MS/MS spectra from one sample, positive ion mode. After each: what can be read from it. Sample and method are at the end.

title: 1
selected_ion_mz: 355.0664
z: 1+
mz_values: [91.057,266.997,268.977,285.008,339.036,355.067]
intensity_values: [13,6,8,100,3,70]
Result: Likely siloxane background ion. Confidence 0.95. tR 19.7 min.

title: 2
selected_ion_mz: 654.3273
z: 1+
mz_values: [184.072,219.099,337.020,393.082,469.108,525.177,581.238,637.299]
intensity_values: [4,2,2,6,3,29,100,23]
assignment: [null,null,null,"C15H23O8P2+",null,"C25H35O8P2+","C29H43O8P2+ (C4H11N lost)","C33H51O8P2+ (NH3 lost)"]
Result: Tentative composition C33H54NO8P2+. Confidence 0.58. tR 19.4 min.
Ranked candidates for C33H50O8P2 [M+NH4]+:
- CC(C)(C)c1ccc(OP2(=O)OCC3(CO2)COP(=O)(Oc2ccc(C(C)(C)C)cc2C(C)(C)C)OC3)c(C(C)(C)C)c1 33%
- none of these 67%

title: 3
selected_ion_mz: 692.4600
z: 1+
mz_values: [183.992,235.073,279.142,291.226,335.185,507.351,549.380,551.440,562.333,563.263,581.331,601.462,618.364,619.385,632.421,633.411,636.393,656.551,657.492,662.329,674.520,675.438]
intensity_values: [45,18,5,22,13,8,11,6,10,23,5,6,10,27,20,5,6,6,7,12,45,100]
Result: Tentative composition C41H62N3O6+. A better scan would help confirm this. tR 19.8 min.

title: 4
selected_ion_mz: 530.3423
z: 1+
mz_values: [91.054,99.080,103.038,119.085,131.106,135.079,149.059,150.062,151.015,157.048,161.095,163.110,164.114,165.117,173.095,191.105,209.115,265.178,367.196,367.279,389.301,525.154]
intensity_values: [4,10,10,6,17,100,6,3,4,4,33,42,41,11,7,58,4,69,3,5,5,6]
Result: By mass alone: 163.110 C11H15O+, 135.079 C9H11O+, 131.106 C7H15O2+, 119.085 C9H11+, 103.038 C4H7O3+, 99.080 C6H11O+. tR 19.5 min.

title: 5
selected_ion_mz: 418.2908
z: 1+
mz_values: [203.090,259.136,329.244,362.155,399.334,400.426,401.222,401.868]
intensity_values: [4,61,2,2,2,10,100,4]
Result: Tentative composition C25H40NO4+. A better scan would help confirm this. Much of the strong signal is not assigned to this ion. tR 19.8 min.

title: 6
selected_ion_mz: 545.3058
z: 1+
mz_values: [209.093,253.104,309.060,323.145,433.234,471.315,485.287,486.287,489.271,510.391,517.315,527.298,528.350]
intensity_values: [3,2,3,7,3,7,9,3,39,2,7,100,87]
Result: Tentative composition C31H45O8+. This ion alone may not settle the call. Much of the strong signal is not assigned to this ion. tR 19.5 min.

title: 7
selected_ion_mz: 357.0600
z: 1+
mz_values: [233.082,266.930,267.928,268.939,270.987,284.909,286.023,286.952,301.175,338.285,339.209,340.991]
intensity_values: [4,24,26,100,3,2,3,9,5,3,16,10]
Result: Likely inorganic or metal-containing ion. A better scan would help confirm this. Confidence 0.68. tR 19.8 min.

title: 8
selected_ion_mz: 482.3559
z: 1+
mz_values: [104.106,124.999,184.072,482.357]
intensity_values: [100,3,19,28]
assignment: ["C5H14NO+",null,"C5H15NO4P+","C24H53NO6P+ precursor"]
Result: Likely the lipid LPC O-16:0 (C24H52NO6P, [M+H]+). Confidence 0.84. tR 19.5 min.

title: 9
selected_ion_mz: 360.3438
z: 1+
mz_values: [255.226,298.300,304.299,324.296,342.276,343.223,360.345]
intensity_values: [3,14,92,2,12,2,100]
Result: Composition C21H46NO3+; not identified further. A better scan would help confirm this. tR 19.9 min.

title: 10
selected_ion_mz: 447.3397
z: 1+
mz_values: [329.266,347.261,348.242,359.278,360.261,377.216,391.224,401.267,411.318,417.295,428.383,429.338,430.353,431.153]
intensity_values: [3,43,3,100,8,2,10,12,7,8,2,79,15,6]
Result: Tentative composition C26H48NaO4+. A better scan would help confirm this. Much of the strong signal is not assigned to this ion. tR 19.8 min.

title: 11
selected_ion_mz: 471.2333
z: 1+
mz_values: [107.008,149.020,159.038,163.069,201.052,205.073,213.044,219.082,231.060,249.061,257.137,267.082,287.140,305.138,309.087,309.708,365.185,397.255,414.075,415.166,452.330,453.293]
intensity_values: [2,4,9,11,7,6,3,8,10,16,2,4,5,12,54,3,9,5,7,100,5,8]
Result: Composition C27H35O7+; not identified further. A better scan would help confirm this. Much of the strong signal is not assigned to this ion. tR 19.5 min.

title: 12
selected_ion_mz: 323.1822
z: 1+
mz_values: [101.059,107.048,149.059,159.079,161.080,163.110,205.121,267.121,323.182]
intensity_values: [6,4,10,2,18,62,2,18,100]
assignment: ["C5H9O2+","C7H7O+","C9H9O2+",null,"C7H13O4+","C11H15O+",null,"C14H19O5+ (C4H8 lost)","C18H27O5+ precursor"]
Result: Tentative composition C18H27O5+. Confidence 0.60. tR 19.5 min.
Ranked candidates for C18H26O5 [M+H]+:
- CC(C)(C)c1cc(CCC(=O)OCC2(CO)COC2)ccc1O (in silico) 14%
- none of these 86%

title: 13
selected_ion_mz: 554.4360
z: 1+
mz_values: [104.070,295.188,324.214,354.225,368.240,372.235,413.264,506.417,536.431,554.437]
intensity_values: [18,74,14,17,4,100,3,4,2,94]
assignment: ["C4H10NO2+","C17H27O4+","C18H30NO4+","C19H32NO5+",null,"C19H34NO6+",null,null,null,"C32H60NO6+ precursor"]
Result: Tentative composition C32H60NO6+. A better scan would help confirm this. Confidence 0.77. tR 20.0 min.

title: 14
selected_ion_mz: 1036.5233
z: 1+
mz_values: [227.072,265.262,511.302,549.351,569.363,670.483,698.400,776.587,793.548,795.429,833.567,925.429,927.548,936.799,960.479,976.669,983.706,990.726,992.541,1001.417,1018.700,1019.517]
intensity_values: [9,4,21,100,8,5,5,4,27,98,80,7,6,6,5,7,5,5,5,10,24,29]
assignment: [null,null,"C31H43O6+",null,null,"C37H68NO9+",null,null,null,"C38H67O17+",null,null,null,null,null,null,null,null,null,null,null,"C49H81NO21+•"]
Result: Tentative composition C49H82NO22+. A better scan would help confirm this. Confidence 0.74. tR 19.7 min.

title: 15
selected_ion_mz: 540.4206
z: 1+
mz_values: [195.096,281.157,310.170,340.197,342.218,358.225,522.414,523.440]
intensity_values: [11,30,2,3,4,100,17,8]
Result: Tentative composition C31H58NO6+. A better scan would help confirm this. tR 19.5 min.

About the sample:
Source: Homo sapiens
MS platform: LTQ Orbitrap Velos
Preparation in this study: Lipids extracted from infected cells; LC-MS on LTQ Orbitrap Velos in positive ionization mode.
Material: cells
Treatment: icSARS-CoV delta ORF6 mutant infection
Dose: MOI 5
Strain: 2B4
Method: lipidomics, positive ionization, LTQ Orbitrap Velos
Time: 60 h post-infection
Title: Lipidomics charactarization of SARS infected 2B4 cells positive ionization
Keywords: proteomics
MassIVE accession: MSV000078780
